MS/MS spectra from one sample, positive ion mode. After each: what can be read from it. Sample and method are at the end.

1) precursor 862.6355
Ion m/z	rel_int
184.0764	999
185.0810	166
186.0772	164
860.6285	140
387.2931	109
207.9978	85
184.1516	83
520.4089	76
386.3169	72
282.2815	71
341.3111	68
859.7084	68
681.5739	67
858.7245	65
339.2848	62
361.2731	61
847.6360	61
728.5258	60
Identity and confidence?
Tentatively the lipid PC 42:6 (C50H88NO8P, [M+H]+). A better scan would help confirm this. (p = 0.69). RT = 10.1 min.
Peaks: 361.2731 C23H37O3+; 186.0772 C8H12NO4+

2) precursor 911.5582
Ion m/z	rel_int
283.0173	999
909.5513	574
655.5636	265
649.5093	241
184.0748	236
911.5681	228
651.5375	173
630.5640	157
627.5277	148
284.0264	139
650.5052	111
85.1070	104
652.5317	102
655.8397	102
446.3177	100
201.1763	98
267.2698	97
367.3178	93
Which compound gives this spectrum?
Probably PI 38:3, C47H85O13P, as [M+Na]+. (p = 0.75). RT = 7.7 min.
Peaks: 911.5681 C47H85NaO13P+ (precursor); 267.2698 C18H35O+

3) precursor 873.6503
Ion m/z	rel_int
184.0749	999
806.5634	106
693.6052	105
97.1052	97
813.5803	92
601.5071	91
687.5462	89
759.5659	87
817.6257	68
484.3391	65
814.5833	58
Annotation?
Ion formula probably C52H91NO7P+. The selected precursor is its M+1 isotope peak. (p = 0.52). RT = 10.9 min

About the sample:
Source: Homo sapiens
Mass spectrometer: maXis
Method: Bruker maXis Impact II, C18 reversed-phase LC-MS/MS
Material: sputum
Clinical group: cystic fibrosis
Extract: ethyl acetate and methanol
Study: Longitudinal CF Sputum Samples
